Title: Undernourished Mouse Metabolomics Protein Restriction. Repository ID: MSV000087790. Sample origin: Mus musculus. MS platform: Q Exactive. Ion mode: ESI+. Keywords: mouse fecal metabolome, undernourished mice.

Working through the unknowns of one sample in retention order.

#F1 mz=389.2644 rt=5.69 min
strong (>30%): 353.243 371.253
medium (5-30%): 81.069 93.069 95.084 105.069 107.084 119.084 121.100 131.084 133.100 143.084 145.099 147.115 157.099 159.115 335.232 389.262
Precursor loses H2O to 371.253, 2 H2O to 353.243, 3 H2O to 335.232. Formula candidates: C19H37N2O6+ 0.77. Top candidate: [M+H]+ of C19H36N2O6. If C19H37N2O6+: assigned ions: 371.253 C19H35N2O5+, 353.243 C19H33N2O4+, 335.232 C19H31N2O3+, 93.069 C7H9+, 81.069 C6H9+. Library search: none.

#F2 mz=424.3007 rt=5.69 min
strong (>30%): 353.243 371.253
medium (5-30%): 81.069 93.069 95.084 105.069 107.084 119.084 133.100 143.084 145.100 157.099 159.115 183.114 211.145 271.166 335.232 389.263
Precursor loses H2O + NH3 to 389.263. Formula: undetermined. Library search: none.

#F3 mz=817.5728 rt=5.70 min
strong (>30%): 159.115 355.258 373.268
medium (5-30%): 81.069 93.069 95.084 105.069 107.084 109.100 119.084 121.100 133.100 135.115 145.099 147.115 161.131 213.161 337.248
Formula: undetermined. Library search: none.

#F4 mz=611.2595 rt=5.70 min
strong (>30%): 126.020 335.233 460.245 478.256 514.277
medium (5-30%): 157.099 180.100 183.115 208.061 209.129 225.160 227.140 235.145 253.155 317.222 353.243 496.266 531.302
Precursor loses SO3 to 531.302. Formula: undetermined. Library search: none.

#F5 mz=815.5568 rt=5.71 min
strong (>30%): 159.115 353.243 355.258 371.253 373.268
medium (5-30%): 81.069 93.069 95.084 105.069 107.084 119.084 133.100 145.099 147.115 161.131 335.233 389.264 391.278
Ion formula probably C46H81NaO8P+. This ion alone may not settle the call.

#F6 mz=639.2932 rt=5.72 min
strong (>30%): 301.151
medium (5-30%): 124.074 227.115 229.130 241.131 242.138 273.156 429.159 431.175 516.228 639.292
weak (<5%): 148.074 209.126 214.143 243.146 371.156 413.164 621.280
Formula: undetermined. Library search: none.

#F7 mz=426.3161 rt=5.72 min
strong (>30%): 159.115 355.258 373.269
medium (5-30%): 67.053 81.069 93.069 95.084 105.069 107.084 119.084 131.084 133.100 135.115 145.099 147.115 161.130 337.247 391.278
Precursor loses H2O + NH3 to 391.278. Small ions: 67.053 C5H7+. Formula: undetermined. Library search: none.

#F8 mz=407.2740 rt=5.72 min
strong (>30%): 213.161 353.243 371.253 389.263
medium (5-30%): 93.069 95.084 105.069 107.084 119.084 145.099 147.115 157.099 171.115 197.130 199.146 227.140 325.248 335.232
Ion formula probably C19H39N2O7+. This ion alone may not settle the call.

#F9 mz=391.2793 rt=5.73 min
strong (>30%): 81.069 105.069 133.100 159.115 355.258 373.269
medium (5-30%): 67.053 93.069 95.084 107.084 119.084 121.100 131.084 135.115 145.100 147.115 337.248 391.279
Precursor loses H2O to 373.269, 2 H2O to 355.258, 3 H2O to 337.248. Small ions: 67.053 C5H7+. Formula: undetermined. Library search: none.

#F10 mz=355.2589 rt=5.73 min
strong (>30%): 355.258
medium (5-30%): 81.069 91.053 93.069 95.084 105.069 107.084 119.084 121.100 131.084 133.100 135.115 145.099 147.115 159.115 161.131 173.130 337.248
Precursor loses H2O to 337.248. Formula: undetermined. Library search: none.

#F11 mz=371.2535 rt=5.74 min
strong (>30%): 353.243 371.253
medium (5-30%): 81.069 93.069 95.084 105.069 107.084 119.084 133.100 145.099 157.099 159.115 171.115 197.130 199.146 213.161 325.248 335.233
Precursor loses H2O to 353.243, 2 H2O to 335.233, CH2O2 to 325.248. Formula: undetermined. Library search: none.

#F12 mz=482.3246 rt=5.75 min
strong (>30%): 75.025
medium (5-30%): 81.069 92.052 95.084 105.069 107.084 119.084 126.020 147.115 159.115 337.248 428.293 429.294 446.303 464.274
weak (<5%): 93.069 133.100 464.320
Precursor loses 2 H2O to 446.303, 3 H2O to 428.293. Formula: undetermined. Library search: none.

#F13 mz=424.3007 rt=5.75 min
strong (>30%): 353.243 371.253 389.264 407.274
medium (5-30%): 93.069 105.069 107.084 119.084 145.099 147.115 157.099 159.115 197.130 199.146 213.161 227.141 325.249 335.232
Precursor loses NH3 to 407.274, H2O + NH3 to 389.264. Formula candidates: C21H47NO3PS+ 0.35. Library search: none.

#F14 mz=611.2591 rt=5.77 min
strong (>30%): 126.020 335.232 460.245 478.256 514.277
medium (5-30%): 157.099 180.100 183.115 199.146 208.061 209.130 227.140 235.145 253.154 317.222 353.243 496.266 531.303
Precursor loses SO3 to 531.303. Formula: undetermined. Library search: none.

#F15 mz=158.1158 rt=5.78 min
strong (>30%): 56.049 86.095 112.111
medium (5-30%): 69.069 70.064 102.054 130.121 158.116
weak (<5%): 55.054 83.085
Precursor loses CH2O2 to 112.111, C4H8 to 102.054. Small ions: 70.064 C4H8N+, 69.069 C5H9+, 56.049 C3H6N+. Formula: undetermined. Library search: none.

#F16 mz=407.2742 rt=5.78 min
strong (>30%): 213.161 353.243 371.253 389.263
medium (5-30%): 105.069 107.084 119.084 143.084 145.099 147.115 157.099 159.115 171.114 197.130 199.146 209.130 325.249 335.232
Ion formula probably C19H39N2O7+. This ion alone may not settle the call.

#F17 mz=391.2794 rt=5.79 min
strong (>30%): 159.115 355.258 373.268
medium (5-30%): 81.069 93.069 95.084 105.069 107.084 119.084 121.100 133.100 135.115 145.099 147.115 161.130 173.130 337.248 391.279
Precursor loses H2O to 373.268, 2 H2O to 355.258, 3 H2O to 337.248. Formula: undetermined. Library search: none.

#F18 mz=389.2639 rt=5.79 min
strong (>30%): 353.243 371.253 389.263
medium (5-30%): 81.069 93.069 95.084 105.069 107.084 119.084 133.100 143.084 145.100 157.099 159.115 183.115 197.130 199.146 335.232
Precursor loses H2O to 371.253, 2 H2O to 353.243, 3 H2O to 335.232. Formula: undetermined. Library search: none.

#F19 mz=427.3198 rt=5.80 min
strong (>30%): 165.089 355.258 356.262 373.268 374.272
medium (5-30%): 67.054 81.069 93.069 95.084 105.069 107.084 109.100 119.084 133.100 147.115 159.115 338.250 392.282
Precursor loses H2O + NH3 to 392.282. Small ions: 67.054 C5H7+. Formula: undetermined. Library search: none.

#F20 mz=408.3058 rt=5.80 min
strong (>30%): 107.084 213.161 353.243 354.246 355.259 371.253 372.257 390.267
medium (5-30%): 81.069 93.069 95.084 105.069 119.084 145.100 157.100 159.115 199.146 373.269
Precursor loses H2O + NH3 to 373.269. Small ions: 81.069 C6H9+. Formula: undetermined. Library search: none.

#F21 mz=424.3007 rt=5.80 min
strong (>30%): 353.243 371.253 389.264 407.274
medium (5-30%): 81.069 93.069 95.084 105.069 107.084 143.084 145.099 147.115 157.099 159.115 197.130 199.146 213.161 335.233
Precursor loses NH3 to 407.274, H2O + NH3 to 389.264. Formula candidates: C21H47NO3PS+ 0.18. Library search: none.

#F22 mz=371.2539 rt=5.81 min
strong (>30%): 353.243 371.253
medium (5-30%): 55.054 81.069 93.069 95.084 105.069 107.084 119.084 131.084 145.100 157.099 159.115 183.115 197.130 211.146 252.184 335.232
Precursor loses H2O to 353.243, 2 H2O to 335.232. Small ions: 81.069 C6H9+, 55.054 C4H7+. Formula candidates: C22H36NaO3+ 0.11. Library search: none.

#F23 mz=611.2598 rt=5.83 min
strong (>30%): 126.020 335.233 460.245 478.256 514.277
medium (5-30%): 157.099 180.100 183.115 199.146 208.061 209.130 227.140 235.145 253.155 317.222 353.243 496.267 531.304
Precursor loses SO3 to 531.304. Formula: undetermined. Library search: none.

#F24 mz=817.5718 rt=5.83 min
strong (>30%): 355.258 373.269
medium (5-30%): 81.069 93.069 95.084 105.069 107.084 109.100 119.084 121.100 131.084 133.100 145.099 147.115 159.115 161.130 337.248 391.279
Formula: undetermined. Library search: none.

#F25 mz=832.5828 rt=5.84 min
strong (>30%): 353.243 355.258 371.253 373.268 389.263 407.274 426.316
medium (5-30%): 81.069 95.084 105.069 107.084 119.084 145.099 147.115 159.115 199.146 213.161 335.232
Ion formula C46H84NNaO8P+; adduct and structure open. This ion alone may not settle the call.
